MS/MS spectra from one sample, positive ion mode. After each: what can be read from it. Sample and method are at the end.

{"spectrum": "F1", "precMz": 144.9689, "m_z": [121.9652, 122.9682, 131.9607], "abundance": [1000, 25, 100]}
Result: Likely inorganic or metal-containing ion. (p = 0.80). Observed at 10.3 min.

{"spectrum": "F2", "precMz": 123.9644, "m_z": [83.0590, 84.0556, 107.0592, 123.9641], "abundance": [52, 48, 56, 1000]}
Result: Likely inorganic or metal-containing ion. This scan alone may not settle the call. (p = 0.59). Observed at 10.5 min.

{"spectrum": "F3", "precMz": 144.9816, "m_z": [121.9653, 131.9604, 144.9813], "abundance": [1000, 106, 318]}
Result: Likely inorganic or metal-containing ion. (p = 0.80). Observed at 10.4 min.

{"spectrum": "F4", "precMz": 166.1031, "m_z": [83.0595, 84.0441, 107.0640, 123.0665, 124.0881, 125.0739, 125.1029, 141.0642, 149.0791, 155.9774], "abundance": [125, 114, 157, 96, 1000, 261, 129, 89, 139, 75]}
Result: Unassigned. Observed at 10.1 min.

{"spectrum": "F5", "precMz": 537.5354, "m_z": [102.0679, 281.2960, 282.2034, 282.2783, 283.2805, 284.2893, 299.3051, 300.2833, 479.3335, 537.5338], "abundance": [28, 195, 39, 1000, 242, 52, 150, 27, 26, 503], "ion": ["", "C18H37N2+", "", "C18H36NO+", "", "", "C18H39N2O+", "", "", "precursor"]}
Result: Tentatively N-[2-(hexadecanoylamino)ethyl]hexadecanamide, CCCCCCCCCCCCCCCC(=O)NCCNC(=O)CCCCCCCCCCCCCCC or a related isomer (C34H68N2O2, [M+H]+). This scan alone may not settle the call. (p = 0.70). Observed at 10.4 min.
Possible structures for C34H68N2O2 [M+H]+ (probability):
- N-[2-(hexadecanoylamino)ethyl]hexadecanamide, CCCCCCCCCCCCCCCC(=O)NCCNC(=O)CCCCCCCCCCCCCCC 0.70
- none of these 0.30

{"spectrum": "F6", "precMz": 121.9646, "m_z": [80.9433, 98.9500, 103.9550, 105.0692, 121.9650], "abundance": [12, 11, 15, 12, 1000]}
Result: Likely inorganic or metal-containing ion. (p = 0.80). Observed at 10.1 min.

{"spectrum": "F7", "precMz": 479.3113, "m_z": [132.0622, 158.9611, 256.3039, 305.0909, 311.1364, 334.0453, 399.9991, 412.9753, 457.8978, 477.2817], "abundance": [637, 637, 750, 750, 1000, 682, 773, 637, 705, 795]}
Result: Best ion formula, uncertain: C24H48O7P+. This scan alone may not settle the call. Observed at 10.1 min.

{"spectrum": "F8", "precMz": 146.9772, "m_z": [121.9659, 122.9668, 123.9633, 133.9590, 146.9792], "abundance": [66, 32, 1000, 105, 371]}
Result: Likely inorganic or metal-containing ion. (p = 0.80). Observed at 10.3 min.

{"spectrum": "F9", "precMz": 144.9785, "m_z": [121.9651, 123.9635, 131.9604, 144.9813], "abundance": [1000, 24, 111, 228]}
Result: Likely inorganic or metal-containing ion. This scan alone may not settle the call. (p = 0.56). Observed at 10.4 min.

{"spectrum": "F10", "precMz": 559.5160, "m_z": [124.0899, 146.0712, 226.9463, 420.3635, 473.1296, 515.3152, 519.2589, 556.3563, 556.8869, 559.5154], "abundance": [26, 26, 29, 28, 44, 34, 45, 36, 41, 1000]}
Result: Best ion formula, uncertain: C34H68N2NaO2+. This ion alone may not settle the call. Observed at 10.4 min.

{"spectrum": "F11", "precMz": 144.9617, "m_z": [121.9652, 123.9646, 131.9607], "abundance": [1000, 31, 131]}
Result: Likely inorganic or metal-containing ion. (p = 0.80). Observed at 10.4 min.

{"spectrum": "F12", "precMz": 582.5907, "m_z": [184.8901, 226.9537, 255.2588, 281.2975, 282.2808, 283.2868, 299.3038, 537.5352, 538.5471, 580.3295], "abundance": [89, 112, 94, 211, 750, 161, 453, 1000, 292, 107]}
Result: Best ion formula, uncertain: C36H76N3O2+. This scan alone may not settle the call. Observed at 10.5 min.

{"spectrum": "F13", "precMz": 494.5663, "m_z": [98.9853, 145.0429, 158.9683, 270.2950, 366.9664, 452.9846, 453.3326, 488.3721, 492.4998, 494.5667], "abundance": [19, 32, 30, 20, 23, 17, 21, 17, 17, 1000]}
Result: Best ion formula, uncertain: C34H72N+. This scan alone may not settle the call. Observed at 10.4 min.

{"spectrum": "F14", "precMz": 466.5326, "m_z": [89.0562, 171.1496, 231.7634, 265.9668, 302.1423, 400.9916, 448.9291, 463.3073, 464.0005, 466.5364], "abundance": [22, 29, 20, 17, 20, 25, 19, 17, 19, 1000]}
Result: Best ion formula, uncertain: C32H68N+. This scan alone may not settle the call. Observed at 10.2 min.

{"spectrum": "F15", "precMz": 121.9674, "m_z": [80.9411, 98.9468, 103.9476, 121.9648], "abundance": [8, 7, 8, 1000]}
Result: Likely inorganic or metal-containing ion. (p = 0.80). Observed at 10.1 min.

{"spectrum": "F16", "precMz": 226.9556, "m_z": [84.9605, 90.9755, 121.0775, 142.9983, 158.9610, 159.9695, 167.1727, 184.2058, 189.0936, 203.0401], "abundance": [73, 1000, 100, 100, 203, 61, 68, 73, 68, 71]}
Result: Likely inorganic or metal-containing ion. This scan alone may not settle the call. (p = 0.58). Observed at 10.4 min.

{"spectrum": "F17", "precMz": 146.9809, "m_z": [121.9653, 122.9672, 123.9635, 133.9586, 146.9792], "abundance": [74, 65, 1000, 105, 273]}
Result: Likely inorganic or metal-containing ion. (p = 0.80). Observed at 10.1 min.

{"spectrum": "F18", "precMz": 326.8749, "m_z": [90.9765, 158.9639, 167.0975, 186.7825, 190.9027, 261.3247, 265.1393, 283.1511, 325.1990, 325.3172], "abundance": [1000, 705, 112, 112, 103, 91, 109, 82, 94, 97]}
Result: Reads as salt cluster ion (C2H4O4Cl2F3Na3K+). This scan alone may not settle the call. (p = 0.93). Observed at 10.0 min.

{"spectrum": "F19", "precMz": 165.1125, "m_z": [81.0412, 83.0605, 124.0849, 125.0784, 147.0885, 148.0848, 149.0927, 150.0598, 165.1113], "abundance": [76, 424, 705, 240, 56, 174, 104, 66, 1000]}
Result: Possibly a dimer of the ion at 83.0605. Neutral losses: NH3 to 148.0848. By mass alone: 83.0605 C4H7N2+. Observed at 10.4 min.

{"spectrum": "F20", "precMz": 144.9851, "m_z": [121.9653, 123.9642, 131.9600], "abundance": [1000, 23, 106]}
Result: Likely inorganic or metal-containing ion. This scan alone may not settle the call. (p = 0.55). Observed at 10.4 min.

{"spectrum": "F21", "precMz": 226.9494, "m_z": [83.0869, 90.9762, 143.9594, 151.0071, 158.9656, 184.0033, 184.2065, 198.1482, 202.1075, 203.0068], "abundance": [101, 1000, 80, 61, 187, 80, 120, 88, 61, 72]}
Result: Reads as salt cluster ion (C3H3O6Na4+). (p = 0.97). Observed at 10.3 min.

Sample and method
Organism or sample type: Homo sapiens
Mass spectrometer: maXis
Study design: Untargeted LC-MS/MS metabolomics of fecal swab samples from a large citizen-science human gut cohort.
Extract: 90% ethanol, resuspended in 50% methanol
Material: feces
Clinical group: unhealthy (not otherwise specified)
Project: AmericanGut3K dataset
Repository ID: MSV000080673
